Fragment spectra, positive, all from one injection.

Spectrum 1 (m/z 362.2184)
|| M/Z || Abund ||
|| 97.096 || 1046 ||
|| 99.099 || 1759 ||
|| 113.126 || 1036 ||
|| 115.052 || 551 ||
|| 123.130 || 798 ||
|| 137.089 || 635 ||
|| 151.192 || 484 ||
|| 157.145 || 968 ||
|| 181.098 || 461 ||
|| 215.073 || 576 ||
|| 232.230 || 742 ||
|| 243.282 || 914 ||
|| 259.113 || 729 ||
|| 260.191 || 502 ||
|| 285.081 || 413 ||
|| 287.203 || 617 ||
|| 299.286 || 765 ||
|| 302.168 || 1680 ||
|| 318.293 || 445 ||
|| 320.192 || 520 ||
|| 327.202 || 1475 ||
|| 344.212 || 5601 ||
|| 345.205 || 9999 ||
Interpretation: Composition C17H32NO7+; not identified further. A better scan would help confirm this. Retention time: 1220 s.

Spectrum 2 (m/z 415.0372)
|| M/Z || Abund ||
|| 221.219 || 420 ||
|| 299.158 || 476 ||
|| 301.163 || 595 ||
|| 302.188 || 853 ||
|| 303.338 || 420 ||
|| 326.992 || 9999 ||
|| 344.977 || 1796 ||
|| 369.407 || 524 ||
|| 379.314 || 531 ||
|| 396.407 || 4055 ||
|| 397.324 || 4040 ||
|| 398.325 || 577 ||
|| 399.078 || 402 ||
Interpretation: Reads as inorganic or metal-containing ion. A better scan would help confirm this. Confidence 0.78. Retention time: 1228 s.

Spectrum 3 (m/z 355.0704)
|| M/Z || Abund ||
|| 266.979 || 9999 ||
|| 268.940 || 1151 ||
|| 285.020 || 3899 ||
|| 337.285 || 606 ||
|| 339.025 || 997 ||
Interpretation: Reads as siloxane background ion. A better scan would help confirm this. Confidence 0.93. Retention time: 1234 s.

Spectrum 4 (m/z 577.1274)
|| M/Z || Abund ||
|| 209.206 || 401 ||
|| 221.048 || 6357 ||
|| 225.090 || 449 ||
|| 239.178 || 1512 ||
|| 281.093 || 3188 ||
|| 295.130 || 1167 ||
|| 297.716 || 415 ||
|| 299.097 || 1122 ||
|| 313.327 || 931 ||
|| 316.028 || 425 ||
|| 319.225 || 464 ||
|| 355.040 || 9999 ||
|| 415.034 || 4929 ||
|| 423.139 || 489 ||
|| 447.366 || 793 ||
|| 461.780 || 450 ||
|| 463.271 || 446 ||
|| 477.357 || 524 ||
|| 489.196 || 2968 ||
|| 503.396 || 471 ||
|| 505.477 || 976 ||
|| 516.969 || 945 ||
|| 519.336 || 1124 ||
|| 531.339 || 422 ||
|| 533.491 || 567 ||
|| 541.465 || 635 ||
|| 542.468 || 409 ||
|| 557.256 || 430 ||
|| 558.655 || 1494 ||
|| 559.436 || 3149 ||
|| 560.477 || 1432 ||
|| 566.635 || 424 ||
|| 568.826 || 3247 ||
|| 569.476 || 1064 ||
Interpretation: Reads as siloxane background ion. A better scan would help confirm this. Confidence 0.93. Retention time: 1234 s.

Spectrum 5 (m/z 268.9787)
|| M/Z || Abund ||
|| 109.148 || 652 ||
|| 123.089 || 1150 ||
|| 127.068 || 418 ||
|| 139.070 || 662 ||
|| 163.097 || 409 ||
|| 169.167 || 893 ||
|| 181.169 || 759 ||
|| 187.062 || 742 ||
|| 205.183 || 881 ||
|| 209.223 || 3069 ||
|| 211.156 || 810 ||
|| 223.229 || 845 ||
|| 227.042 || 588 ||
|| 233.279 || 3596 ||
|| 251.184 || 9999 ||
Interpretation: Reads as inorganic or metal-containing ion. A better scan would help confirm this. Confidence 0.78. Retention time: 1234 s.

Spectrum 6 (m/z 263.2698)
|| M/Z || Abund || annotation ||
|| 104.993 || 789 ||  ||
|| 132.139 || 9999 || C7H18NO+ (C7H17NO lost) ||
Interpretation: Ion formula probably C14H35N2O2+. Confidence 0.74. Retention time: 1241 s.

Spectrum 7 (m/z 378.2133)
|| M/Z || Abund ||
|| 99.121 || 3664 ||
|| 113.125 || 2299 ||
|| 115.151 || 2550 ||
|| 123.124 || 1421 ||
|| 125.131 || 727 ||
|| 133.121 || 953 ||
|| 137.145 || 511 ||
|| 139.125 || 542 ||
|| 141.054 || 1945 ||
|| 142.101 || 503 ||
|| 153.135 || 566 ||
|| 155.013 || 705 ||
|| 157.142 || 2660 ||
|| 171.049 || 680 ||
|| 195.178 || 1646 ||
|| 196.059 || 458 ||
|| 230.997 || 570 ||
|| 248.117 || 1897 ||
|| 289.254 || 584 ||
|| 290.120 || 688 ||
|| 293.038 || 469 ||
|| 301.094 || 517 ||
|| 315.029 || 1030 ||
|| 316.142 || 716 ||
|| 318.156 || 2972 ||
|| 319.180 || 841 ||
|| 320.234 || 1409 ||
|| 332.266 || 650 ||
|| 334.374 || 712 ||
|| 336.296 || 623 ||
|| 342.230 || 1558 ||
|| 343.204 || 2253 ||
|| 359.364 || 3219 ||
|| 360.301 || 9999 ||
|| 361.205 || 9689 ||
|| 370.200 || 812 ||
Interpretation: Ion formula probably C17H32NO8+. A better scan would help confirm this. Some main peaks are unassigned, so the spectrum may be mixed. Retention time: 1250 s.

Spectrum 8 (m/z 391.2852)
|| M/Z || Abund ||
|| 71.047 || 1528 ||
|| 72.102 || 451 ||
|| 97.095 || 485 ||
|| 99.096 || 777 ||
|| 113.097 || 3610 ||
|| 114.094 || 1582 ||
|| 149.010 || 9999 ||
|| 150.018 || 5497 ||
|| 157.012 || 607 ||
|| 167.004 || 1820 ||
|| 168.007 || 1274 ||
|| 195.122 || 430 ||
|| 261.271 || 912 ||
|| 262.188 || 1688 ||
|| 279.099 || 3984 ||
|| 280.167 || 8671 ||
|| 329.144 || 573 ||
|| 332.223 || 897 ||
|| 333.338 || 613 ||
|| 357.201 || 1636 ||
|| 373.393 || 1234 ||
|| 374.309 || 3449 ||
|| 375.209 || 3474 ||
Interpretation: Ion formula probably C24H39O4+. Some main peaks are unassigned, so the spectrum may be mixed. Retention time: 1251 s.

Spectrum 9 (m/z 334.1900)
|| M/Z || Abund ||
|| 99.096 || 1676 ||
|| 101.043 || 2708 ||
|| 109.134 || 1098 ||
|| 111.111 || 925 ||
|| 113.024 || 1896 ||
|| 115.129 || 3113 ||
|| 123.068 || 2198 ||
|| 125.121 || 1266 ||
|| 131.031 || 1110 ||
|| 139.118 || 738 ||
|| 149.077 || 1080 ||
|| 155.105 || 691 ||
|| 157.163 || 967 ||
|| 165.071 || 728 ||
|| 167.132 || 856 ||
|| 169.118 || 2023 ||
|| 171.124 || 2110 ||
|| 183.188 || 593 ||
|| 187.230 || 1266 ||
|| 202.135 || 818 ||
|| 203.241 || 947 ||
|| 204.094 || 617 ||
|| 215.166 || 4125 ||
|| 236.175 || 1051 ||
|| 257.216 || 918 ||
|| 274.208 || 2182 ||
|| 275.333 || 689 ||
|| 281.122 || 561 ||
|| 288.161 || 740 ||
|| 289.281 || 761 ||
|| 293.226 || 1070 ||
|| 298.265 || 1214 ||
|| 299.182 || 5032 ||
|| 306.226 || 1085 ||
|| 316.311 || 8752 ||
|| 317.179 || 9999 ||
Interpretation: Small ions: 171.124 C7H15N4O+, 113.024 C5H5O3+. Retention time: 1263 s.

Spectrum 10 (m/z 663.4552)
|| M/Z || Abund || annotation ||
|| 551.379 || 565 ||  ||
|| 552.359 || 1498 ||  ||
|| 607.727 || 4668 ||  ||
|| 608.434 || 9999 || C39H61O3P+• ||
Interpretation: Likely Tris(2,4-di-tert-butylphenyl)phosphate, CC(C)(C)c1ccc(OP(=O)(Oc2ccc(C(C)(C)C)cc2C(C)(C)C)Oc2ccc(C(C)(C)C)cc2C(C)(C)C)c(C(C)(C)C)c1 (C42H63O4P, [M+H]+). Likely class: Organic phosphoric acids and derivatives. A better scan would help confirm this. Confidence 0.77. Retention time: 1267 s.
Ranked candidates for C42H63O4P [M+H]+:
  Tris(2,4-di-tert-butylphenyl)phosphate, CC(C)(C)c1ccc(OP(=O)(Oc2ccc(C(C)(C)C)cc2C(C)(C)C)Oc2ccc(C(C)(C)C)cc2C(C)(C)C)c(C(C)(C)C)c1 (77%)
  something else (23%)

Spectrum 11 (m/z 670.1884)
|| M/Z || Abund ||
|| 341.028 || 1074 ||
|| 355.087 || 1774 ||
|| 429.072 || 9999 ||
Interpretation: Reads as siloxane background ion. A better scan would help confirm this. Confidence 0.93. Retention time: 1270 s.

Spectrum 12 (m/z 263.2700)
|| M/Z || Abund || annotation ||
|| 104.993 || 993 ||  ||
|| 132.139 || 9999 || C7H18NO+ (C7H17NO lost) ||
Interpretation: Ion formula probably C14H35N2O2+. Confidence 0.74. Retention time: 1284 s.

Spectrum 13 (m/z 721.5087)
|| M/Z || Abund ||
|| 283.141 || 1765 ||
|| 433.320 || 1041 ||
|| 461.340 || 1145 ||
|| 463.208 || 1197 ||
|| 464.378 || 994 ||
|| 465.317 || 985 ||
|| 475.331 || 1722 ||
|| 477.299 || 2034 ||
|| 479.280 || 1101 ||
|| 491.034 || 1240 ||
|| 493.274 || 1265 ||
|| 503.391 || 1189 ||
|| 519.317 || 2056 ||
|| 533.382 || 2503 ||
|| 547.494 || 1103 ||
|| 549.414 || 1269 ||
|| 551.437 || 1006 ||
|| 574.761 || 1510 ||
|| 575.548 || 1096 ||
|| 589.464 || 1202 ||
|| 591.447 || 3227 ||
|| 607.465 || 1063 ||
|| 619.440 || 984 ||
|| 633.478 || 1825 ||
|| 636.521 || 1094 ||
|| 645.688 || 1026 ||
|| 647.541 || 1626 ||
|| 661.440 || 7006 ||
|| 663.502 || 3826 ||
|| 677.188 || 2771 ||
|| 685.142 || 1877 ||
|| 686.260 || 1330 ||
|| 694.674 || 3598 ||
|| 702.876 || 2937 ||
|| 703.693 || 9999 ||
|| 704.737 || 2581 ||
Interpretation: Ion formula probably C38H73O12+. A better scan would help confirm this. Retention time: 1294 s.

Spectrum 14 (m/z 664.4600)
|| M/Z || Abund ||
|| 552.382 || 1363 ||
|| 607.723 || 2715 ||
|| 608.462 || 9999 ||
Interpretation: Ion formula probably C42H64O4P+. What was isolated is the M+1 isotope of that ion. Retention time: 1298 s.

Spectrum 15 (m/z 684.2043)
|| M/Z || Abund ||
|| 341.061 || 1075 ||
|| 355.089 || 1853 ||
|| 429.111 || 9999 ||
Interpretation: Reads as siloxane background ion. A better scan would help confirm this. Confidence 0.93. Retention time: 1301 s.

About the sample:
Instrument: LTQ Velos ETD
Run type: blank
Method: LC-MS/MS lipidomics, positive mode
Title: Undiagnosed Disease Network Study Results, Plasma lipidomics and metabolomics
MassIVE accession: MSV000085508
